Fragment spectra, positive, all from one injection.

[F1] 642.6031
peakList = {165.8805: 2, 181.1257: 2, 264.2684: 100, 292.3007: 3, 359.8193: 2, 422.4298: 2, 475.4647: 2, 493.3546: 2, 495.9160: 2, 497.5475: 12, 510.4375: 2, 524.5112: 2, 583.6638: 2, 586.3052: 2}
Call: Tentative composition C39H80NO5+. A better scan would help confirm this. Retention time: 3901 s.
Peak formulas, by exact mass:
  264.2684 = C18H34N+

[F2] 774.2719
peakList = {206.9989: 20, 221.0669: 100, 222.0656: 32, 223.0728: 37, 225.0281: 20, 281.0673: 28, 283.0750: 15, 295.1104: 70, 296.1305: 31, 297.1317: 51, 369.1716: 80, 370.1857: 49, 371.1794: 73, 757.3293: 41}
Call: Reads as siloxane background ion. A better scan would help confirm this. Retention time: 3904 s.

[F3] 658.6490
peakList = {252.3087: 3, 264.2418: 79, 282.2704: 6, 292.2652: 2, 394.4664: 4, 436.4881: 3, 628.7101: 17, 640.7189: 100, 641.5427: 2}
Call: Ion formula C44H84NO2+; adduct and structure open. A better scan would help confirm this. Much of the strong signal is not assigned to this ion. Retention time: 3923 s.

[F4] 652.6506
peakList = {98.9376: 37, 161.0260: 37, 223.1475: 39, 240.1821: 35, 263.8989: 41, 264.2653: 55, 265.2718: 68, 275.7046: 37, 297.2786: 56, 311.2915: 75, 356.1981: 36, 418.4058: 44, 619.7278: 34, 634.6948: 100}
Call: Tentative composition C42H84NO3+. What was isolated is the M+2 isotope of that ion. Retention time: 3928 s.

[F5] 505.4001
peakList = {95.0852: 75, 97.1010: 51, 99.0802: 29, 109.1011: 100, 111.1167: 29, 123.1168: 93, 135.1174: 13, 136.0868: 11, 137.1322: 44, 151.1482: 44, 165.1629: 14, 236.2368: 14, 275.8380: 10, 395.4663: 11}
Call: Candidate ion formulas, none certain: C30H53N2O4+ 0.86. If right, neutral C30H52N2O4, [M+H]+. Under C30H53N2O4+: main product ions: 236.2368 C16H30N+, 165.1629 C12H21+, 151.1482 C11H19+, 137.1322 C10H17+, 135.1174 C10H15+, 123.1168 C9H15+, 111.1167 C8H15+, 109.1011 C8H13+, 99.0802 C6H11O+, 97.1010 C7H13+, 95.0852 C7H11+. Retention time: 3940 s.

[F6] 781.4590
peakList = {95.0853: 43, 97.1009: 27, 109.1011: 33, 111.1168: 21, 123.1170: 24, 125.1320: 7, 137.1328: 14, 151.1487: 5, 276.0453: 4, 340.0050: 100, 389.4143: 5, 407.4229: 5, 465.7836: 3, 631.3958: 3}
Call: By mass alone: 151.1487 C11H19+, 137.1328 C10H17+, 125.1320 C9H17+, 123.1170 C9H15+, 111.1168 C8H15+, 109.1011 C8H13+, 97.1009 C7H13+, 95.0853 C7H11+. Retention time: 3943 s.

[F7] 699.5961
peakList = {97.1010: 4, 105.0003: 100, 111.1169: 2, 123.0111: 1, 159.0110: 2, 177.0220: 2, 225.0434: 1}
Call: Candidate ion formulas, none certain: C42H83O5S+ 0.10. Retention time: 3947 s.

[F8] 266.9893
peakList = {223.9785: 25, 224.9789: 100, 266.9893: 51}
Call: Reads as inorganic or metal-containing ion. Retention time: 3965 s.

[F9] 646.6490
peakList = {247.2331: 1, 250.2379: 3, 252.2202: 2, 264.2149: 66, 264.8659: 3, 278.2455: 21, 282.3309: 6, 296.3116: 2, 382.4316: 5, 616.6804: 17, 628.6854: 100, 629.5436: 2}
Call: Ion formula C43H84NO2+; adduct and structure open. A better scan would help confirm this. Much of the strong signal is not assigned to this ion. Retention time: 3973 s.

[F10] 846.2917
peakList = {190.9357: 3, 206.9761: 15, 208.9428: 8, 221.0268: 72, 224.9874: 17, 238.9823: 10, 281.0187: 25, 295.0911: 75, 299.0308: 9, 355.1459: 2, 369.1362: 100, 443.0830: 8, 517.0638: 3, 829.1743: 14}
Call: Reads as siloxane background ion. A better scan would help confirm this. Retention time: 3976 s.

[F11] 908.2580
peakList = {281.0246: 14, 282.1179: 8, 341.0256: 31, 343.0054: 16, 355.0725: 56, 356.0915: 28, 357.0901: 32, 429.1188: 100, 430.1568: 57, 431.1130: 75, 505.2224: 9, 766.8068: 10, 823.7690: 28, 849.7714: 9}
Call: Reads as siloxane background ion. A better scan would help confirm this. Retention time: 3981 s.

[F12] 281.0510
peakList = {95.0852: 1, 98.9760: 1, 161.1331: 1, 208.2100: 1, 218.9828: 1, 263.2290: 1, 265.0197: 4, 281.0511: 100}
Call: No confident match or formula. Retention time: 3991 s.

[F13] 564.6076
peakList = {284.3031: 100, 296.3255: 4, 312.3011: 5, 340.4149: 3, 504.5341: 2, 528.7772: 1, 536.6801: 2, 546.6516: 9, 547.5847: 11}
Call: Ion formula C38H78NO+; adduct and structure open. A better scan would help confirm this. Retention time: 4002 s.

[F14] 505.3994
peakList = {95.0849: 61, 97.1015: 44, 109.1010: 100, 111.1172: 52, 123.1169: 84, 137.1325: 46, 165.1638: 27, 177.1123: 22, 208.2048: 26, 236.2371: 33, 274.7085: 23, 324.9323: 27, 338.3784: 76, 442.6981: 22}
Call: Tentative composition C30H53N2O4+. Retention time: 4008 s.
Peak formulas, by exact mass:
  338.3784 = C23H48N+
  236.2371 = C16H30N+
  165.1638 = C12H21+
  137.1325 = C10H17+
  123.1169 = C9H15+
  111.1172 = C8H15+
  109.1010 = C8H13+
  97.1015 = C7H13+
  95.0849 = C7H11+

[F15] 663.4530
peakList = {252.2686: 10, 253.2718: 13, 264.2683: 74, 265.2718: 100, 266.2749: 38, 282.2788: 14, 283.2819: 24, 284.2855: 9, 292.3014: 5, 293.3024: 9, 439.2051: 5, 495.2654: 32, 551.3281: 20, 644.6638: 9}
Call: Likely formula C42H63O4P ([M+H]+, ion C42H64O4P+). Much of the strong signal is not assigned to this ion. Retention time: 4014 s.

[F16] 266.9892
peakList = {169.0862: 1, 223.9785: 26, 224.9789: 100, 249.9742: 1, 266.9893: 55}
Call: Reads as inorganic or metal-containing ion. Retention time: 4024 s.

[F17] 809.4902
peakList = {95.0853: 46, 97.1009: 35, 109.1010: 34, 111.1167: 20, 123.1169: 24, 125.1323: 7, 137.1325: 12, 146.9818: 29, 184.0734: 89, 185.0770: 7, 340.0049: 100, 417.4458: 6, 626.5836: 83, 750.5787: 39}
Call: By mass alone: 137.1325 C10H17+, 125.1323 C9H17+, 123.1169 C9H15+, 111.1167 C8H15+, 109.1010 C8H13+, 97.1009 C7H13+, 95.0853 C7H11+. Retention time: 4029 s.

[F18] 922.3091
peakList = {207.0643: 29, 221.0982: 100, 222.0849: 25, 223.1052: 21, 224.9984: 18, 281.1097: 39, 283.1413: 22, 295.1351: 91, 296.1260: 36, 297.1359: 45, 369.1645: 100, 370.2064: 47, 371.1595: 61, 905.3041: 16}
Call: Reads as siloxane background ion. A better scan would help confirm this. Retention time: 4038 s.

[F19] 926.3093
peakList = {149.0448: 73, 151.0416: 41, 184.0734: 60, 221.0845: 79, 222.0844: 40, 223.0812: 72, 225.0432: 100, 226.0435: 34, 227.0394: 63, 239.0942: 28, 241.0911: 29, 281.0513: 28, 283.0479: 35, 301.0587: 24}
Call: Unknown. Retention time: 4044 s.

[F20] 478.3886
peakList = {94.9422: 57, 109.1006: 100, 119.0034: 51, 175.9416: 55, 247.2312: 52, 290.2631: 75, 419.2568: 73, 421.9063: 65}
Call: Tentative composition C29H52NO4+. Retention time: 4072 s.

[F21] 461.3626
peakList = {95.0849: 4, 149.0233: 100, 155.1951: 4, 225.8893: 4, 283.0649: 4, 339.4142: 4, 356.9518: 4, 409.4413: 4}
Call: Tentative composition C29H49O4+. Class: Benzene and substituted derivatives. Retention time: 4076 s.
Peak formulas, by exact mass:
  149.0233 = C8H5O3+
  95.0849 = C7H11+
Ranked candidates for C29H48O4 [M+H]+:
  1-O-decyl 2-O-undecyl benzene-1,2-dicarboxylate, CCCCCCCCCCCOC(=O)c1ccccc1C(=O)OCCCCCCCCCC: 0.20
  1-O-decyl 2-O-(9-methyldecyl) benzene-1,2-dicarboxylate, CCCCCCCCCCOC(=O)c1ccccc1C(=O)OCCCCCCCCC(C)C: 0.06
  1-O-hexadecyl 2-O-(3-methylbutyl) benzene-1,2-dicarboxylate, CCCCCCCCCCCCCCCCOC(=O)c1ccccc1C(=O)OCCC(C)C: 0.05
  CCCCCCCCCCCCCCOC(=O)c1ccccc1C(=O)OC(C)CCC(C)C: 0.04
  2-O-(8-methylnonyl) 1-O-undecyl benzene-1,2-dicarboxylate, CCCCCCCCCCCOC(=O)c1ccccc1C(=O)OCCCCCCCC(C)C: 0.04
  other: 0.61

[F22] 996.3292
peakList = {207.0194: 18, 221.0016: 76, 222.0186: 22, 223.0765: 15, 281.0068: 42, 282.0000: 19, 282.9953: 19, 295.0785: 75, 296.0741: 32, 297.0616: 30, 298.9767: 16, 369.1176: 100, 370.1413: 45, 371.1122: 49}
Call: Reads as siloxane background ion. A better scan would help confirm this. Retention time: 4081 s.

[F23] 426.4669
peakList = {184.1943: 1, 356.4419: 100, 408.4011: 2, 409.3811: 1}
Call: Tentative composition C28H60NO+. Much of the strong signal is not assigned to this ion. Retention time: 4087 s.

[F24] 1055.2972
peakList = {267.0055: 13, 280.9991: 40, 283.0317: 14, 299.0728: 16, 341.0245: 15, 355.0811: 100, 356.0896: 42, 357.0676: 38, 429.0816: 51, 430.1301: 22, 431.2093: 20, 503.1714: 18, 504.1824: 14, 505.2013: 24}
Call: Reads as siloxane background ion. A better scan would help confirm this. Retention time: 4090 s.

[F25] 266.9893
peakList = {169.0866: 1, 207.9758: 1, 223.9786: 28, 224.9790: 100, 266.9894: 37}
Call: Reads as inorganic or metal-containing ion. Retention time: 4104 s.

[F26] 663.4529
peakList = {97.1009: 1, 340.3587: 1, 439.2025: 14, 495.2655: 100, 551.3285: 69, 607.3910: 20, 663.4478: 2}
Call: Likely Tris(2,4-di-tert-butylphenyl)phosphate, CC(C)(C)c1ccc(OP(=O)(Oc2ccc(C(C)(C)C)cc2C(C)(C)C)Oc2ccc(C(C)(C)C)cc2C(C)(C)C)c(C(C)(C)C)c1 (C42H63O4P, [M+H]+). Class: Organic phosphoric acids and derivatives. Retention time: 4106 s.
Peak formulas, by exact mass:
  663.4478 = precursor
  607.3910 = C38H56O4P+
  551.3285 = C34H48O4P+
  495.2655 = C30H40O4P+
  439.2025 = C26H32O4P+
Ranked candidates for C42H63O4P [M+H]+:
  Tris(2,4-di-tert-butylphenyl)phosphate, CC(C)(C)c1ccc(OP(=O)(Oc2ccc(C(C)(C)C)cc2C(C)(C)C)Oc2ccc(C(C)(C)C)cc2C(C)(C)C)c(C(C)(C)C)c1: 0.80
  tris(3,5-ditert-butylphenyl) phosphate, CC(C)(C)c1cc(OP(=O)(Oc2cc(C(C)(C)C)cc(C(C)(C)C)c2)Oc2cc(C(C)(C)C)cc(C(C)(C)C)c2)cc(C(C)(C)C)c1: 0.04
  other: 0.16

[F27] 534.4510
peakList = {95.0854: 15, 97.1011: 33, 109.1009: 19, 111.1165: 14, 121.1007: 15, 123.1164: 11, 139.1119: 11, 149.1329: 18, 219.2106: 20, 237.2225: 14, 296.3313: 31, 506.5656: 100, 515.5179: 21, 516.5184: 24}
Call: Tentative composition C33H60NO4+. Retention time: 4118 s.
Peak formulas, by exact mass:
  296.3313 = C20H42N+
  219.2106 = C16H27+
  149.1329 = C11H17+
  139.1119 = C9H15O+
  123.1164 = C9H15+
  121.1007 = C9H13+
  111.1165 = C8H15+
  109.1009 = C8H13+
  97.1011 = C7H13+
  95.0854 = C7H11+

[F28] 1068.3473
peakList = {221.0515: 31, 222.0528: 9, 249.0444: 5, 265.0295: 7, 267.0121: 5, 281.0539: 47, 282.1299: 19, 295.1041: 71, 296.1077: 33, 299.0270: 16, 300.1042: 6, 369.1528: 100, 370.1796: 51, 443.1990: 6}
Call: Reads as siloxane background ion. A better scan would help confirm this. Retention time: 4121 s.

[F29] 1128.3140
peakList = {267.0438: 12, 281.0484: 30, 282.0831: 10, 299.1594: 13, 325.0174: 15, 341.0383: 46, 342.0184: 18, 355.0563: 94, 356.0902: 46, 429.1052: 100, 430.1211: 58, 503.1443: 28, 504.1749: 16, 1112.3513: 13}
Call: Reads as siloxane background ion. A better scan would help confirm this. Retention time: 4136 s.

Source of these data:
Source: Homo sapiens
Instrument: LTQ Orbitrap Velos
Study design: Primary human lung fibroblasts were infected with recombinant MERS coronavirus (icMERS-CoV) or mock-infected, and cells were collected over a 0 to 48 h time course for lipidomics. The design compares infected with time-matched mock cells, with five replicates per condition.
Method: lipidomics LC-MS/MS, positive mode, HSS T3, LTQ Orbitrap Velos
Treatment: icMERS-CoV infection
Material: primary lung fibroblasts
Time: 12 h
Project: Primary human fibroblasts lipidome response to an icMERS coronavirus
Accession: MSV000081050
